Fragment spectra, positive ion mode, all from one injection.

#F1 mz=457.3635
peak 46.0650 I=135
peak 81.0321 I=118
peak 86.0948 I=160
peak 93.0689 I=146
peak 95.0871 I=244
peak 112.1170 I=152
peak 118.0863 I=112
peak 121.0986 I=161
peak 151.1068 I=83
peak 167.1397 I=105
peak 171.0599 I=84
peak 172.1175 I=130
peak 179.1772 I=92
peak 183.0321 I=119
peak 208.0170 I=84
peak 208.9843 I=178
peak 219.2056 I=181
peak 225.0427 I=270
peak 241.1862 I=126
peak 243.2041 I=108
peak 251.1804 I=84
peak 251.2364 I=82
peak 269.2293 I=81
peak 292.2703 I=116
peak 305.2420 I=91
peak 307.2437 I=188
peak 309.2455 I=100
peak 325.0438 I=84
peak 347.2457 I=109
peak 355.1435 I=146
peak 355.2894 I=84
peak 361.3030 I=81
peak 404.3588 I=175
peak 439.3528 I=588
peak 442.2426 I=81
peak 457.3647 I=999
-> Losses from the precursor: H2O to 439.3528. Small ions: 151.1068 C5H15N2O3+, 118.0863 C5H12NO2+, 46.0650 C2H8N+. Formula: undetermined. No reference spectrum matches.

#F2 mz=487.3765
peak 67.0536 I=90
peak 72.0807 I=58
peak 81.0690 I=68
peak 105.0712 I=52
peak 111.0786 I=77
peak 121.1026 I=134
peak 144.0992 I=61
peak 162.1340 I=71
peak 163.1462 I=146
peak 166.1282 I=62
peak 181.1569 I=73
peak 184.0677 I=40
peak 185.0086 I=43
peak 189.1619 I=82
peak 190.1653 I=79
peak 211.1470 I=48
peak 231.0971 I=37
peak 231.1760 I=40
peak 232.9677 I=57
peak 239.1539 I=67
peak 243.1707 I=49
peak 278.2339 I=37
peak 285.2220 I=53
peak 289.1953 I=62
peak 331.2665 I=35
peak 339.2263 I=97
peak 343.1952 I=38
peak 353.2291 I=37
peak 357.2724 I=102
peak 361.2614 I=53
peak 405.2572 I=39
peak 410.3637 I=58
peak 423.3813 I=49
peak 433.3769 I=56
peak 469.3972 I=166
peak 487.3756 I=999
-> Small ions: 72.0807 C4H10N+, 67.0536 C5H7+. Formula: undetermined. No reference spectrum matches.

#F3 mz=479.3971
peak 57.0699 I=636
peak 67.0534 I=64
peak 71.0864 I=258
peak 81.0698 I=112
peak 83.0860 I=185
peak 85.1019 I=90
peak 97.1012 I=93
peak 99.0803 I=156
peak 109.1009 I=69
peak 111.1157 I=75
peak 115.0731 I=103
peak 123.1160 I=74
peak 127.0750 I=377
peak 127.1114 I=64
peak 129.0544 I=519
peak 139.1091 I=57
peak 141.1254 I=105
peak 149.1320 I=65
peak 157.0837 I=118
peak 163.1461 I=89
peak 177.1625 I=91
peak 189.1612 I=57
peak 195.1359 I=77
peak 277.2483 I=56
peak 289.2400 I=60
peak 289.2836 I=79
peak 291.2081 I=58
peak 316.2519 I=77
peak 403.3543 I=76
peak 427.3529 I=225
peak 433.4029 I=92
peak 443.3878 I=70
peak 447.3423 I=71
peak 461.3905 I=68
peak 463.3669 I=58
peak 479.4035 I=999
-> Small ions: 149.1320 C11H17+, 111.1157 C8H15+, 109.1009 C8H13+, 97.1012 C7H13+, 85.1019 C6H13+, 83.0860 C6H11+, 81.0698 C6H9+, 71.0864 C5H11+, 57.0699 C4H9+. Candidate ion formulas, none certain: C27H51N4O3+ (96% of fragment height). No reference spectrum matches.

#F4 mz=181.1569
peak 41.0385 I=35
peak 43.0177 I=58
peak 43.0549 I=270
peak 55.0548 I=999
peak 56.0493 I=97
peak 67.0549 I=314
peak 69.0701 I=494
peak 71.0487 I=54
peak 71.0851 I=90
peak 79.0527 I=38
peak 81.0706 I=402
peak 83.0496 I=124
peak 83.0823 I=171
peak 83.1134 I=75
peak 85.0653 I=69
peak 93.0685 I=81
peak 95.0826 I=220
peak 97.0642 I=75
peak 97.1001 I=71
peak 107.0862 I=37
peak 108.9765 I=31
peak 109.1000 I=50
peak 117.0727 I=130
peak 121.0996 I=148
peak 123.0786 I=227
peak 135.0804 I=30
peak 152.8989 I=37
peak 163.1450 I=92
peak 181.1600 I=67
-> Small ions: 97.1001 C7H13+, 71.0851 C5H11+, 69.0701 C5H9+, 43.0549 C3H7+, 43.0177 C2H3O+. Formula: undetermined. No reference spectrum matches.

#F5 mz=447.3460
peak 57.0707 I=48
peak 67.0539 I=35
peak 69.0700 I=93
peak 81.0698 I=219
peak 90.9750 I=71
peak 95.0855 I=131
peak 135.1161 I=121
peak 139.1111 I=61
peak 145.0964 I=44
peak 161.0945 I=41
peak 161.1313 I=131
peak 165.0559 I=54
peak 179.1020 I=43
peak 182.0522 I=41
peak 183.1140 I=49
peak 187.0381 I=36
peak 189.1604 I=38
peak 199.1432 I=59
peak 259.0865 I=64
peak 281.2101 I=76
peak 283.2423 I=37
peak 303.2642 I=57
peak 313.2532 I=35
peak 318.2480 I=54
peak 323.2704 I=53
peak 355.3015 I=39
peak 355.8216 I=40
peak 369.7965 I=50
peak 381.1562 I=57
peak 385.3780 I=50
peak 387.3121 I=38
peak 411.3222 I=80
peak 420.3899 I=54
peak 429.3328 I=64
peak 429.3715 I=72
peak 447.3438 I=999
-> The ion is C28H47O4+.

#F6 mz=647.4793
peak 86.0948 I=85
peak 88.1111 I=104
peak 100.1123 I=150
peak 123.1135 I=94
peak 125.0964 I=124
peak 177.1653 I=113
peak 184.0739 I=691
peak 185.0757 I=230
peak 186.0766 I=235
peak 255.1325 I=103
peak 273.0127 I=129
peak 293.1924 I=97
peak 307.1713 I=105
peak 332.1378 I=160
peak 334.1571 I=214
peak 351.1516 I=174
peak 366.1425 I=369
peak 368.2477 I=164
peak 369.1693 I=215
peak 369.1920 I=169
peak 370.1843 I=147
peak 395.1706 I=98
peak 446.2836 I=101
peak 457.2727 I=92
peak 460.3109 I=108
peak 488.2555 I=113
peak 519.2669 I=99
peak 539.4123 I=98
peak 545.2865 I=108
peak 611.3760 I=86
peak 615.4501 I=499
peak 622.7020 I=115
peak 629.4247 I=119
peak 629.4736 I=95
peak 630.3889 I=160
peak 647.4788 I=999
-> Losses from the precursor: CH4O to 615.4501. Small ions: 100.1123 C6H14N+, 88.1111 C5H14N+. Formula: undetermined. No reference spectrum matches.

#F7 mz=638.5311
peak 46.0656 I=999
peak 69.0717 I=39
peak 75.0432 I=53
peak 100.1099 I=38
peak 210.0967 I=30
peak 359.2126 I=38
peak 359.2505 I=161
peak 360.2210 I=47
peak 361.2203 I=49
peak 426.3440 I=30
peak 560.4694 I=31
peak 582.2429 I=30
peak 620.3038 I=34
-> Small ions: 75.0432 C3H7O2+, 46.0656 C2H8N+. Formula: undetermined. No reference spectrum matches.

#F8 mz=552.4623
peak 55.0548 I=246 "C4H7+"
peak 74.0958 I=466 "C4H12N+"
peak 81.0710 I=574 "C6H9+"
peak 93.0707 I=347 "C7H9+"
peak 95.0846 I=238 "C7H11+"
peak 111.1170 I=999 "C8H15+"
peak 119.0852 I=423 "C9H11+"
peak 125.0605 I=528 "C7H9O2+"
peak 125.1333 I=463 "C9H17+"
peak 127.1109 I=294 "C8H15O+"
peak 135.1161 I=428 "C10H15+"
peak 137.1300 I=279
peak 143.0699 I=548 "C7H11O3+"
peak 147.1156 I=249 "C11H15+"
peak 149.1301 I=293
peak 162.1278 I=236 "C11H16N+"
peak 165.1624 I=239 "C12H21+"
peak 167.1425 I=269 "C11H19O+"
peak 179.1422 I=392 "C12H19O+"
peak 187.1454 I=230
peak 194.1623 I=276
peak 223.1681 I=429 "C14H23O2+"
peak 246.2251 I=362
peak 281.2436 I=435
peak 290.1539 I=236
peak 291.2603 I=246
peak 336.1713 I=296
peak 376.3271 I=326
peak 467.3842 I=334 "C32H51O2+ (loss of CH11NO3)"
peak 485.3982 I=307 "C32H53O3+ (loss of CH9NO2)"
peak 498.4397 I=561
peak 503.4047 I=599
peak 517.4246 I=475 "C33H57O4+ (loss of H2O + NH3)"
peak 521.4182 I=380 "C32H57O5+ (loss of CH5N)"
peak 534.4520 I=292 "C33H60NO4+ (loss of H2O)"
peak 535.4343 I=462 "C33H59O5+ (loss of NH3)"
-> Tentative composition C33H62NO5+.

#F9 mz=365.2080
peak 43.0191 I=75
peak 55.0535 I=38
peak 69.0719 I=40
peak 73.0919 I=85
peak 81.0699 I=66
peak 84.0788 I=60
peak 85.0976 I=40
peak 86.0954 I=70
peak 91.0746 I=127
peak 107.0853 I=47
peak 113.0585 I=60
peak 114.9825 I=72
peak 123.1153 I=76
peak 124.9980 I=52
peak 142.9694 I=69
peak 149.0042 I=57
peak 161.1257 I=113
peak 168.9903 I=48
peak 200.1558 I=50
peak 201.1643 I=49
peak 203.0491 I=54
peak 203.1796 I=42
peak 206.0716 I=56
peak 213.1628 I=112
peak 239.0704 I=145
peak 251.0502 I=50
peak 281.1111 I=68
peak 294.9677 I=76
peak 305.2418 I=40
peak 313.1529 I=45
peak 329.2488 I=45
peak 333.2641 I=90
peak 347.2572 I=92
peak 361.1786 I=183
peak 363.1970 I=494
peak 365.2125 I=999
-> Small ions: 107.0853 C8H11+, 91.0746 C4H11O2+, 86.0954 C5H12N+, 81.0699 C6H9+, 55.0535 C4H7+. Formula: undetermined. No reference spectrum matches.

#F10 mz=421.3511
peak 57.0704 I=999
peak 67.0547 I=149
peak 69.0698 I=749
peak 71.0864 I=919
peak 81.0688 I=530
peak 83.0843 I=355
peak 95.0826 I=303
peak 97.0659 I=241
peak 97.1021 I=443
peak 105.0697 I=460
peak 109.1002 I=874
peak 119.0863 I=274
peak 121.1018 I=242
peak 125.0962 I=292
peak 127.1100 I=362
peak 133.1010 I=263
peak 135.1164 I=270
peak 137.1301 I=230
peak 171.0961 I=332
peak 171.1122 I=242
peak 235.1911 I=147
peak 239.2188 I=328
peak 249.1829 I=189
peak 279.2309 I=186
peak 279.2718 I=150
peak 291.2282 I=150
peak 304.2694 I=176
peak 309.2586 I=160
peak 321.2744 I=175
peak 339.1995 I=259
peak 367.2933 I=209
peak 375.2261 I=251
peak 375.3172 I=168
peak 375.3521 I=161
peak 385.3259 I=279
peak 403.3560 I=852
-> Small ions: 135.1164 C10H15+, 133.1010 C10H13+, 121.1018 C9H13+, 119.0863 C9H11+, 105.0697 C8H9+, 97.1021 C7H13+, 83.0843 C6H11+, 71.0864 C5H11+, 69.0698 C5H9+, 67.0547 C5H7+, 57.0704 C4H9+. Candidate ion formulas, none certain: C23H49O6+ (64% of fragment height). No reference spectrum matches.

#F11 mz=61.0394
peak 43.0178 I=110
peak 44.0136 I=999 "CH2NO+ (loss of NH3)"
-> Tentative composition CH5N2O+.
Chance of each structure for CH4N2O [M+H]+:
- Urea, NC(N)=O 20%
- Formylhydrazine, NNC=O 3%
- other 77%

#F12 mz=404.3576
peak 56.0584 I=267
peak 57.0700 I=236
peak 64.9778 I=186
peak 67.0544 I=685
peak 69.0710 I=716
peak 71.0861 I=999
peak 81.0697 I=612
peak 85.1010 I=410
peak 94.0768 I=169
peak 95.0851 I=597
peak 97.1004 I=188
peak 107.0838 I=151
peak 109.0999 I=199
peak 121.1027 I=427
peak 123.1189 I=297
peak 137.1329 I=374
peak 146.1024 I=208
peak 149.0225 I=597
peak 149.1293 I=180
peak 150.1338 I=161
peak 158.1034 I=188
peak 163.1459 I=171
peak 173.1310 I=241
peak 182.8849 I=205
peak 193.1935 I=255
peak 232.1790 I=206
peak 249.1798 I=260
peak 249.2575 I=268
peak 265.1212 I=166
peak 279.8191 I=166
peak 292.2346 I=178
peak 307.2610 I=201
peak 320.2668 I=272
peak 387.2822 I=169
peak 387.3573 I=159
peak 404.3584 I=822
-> Small ions: 137.1329 C10H17+, 97.1004 C7H13+, 95.0851 C7H11+, 85.1010 C6H13+, 81.0697 C6H9+, 71.0861 C5H11+, 69.0710 C5H9+, 67.0544 C5H7+, 57.0700 C4H9+. Formula: undetermined. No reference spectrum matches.

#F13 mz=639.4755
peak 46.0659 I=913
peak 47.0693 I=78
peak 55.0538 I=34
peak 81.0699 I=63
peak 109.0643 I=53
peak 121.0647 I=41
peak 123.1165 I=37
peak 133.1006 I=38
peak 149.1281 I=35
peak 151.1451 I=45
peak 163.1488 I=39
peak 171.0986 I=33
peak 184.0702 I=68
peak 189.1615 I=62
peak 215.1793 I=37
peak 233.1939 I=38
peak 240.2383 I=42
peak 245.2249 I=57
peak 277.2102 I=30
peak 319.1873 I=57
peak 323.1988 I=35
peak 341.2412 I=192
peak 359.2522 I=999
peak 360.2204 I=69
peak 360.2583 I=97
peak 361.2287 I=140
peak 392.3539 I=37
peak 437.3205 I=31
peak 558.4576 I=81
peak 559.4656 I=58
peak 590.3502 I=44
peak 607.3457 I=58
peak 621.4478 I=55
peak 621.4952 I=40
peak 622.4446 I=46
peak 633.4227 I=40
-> Small ions: 81.0699 C6H9+, 46.0659 C2H8N+. Formula: undetermined. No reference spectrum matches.

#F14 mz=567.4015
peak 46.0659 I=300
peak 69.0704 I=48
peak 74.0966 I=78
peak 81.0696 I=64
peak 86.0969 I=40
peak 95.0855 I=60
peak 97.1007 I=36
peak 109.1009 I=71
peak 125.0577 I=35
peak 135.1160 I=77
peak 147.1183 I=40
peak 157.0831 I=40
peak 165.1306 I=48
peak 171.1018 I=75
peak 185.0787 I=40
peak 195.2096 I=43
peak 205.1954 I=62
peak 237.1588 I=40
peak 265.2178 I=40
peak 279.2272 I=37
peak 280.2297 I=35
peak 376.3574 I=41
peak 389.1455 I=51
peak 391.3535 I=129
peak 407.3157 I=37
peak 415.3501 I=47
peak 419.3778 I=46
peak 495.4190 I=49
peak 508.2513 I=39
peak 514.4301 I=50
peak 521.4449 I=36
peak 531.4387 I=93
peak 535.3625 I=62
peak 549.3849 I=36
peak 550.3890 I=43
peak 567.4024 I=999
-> Small ions: 109.1009 C8H13+, 97.1007 C7H13+, 95.0855 C7H11+, 86.0969 C5H12N+, 81.0696 C6H9+, 74.0966 C4H12N+, 69.0704 C5H9+, 46.0659 C2H8N+. Formula: undetermined. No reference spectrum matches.

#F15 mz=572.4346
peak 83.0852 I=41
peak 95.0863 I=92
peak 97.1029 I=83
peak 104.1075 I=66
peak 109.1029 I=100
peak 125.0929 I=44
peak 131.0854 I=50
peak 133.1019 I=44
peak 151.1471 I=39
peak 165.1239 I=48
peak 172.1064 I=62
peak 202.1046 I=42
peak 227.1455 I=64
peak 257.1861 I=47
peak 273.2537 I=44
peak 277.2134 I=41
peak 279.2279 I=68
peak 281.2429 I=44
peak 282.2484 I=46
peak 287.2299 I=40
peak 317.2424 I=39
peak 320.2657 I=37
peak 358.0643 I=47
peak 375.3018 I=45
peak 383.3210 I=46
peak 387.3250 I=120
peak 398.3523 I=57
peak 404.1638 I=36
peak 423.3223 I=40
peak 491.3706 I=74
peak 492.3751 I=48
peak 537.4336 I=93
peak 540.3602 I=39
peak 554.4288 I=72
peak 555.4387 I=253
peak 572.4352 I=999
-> Small ions: 133.1019 C10H13+, 131.0854 C10H11+, 104.1075 C5H14NO+, 95.0863 C7H11+, 83.0852 C6H11+. Often a marker: 104.1075 (choline); isomers are possible. Formula: undetermined. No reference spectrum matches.

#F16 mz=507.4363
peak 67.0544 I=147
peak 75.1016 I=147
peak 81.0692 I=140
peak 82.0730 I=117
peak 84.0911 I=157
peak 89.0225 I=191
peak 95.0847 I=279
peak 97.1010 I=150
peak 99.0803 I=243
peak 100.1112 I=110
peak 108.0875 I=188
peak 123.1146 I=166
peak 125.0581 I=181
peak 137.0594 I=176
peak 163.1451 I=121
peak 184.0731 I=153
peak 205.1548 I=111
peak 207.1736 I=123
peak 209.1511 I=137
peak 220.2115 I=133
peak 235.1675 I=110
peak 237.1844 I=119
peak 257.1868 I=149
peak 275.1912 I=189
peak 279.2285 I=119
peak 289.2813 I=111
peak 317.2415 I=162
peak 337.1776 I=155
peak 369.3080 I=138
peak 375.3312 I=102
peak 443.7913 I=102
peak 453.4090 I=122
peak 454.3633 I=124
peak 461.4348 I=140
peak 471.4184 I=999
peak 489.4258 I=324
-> Losses from the precursor: H2O to 489.4258. Small ions: 100.1112 C6H14N+, 97.1010 C7H13+, 89.0225 C3H5O3+, 67.0544 C5H7+. Candidate ion formulas, none certain: C27H59N2O6+ (60% of fragment height). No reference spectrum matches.

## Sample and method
Species: Homo sapiens
MS platform: 6545 Q-TOF LC/MS
Project: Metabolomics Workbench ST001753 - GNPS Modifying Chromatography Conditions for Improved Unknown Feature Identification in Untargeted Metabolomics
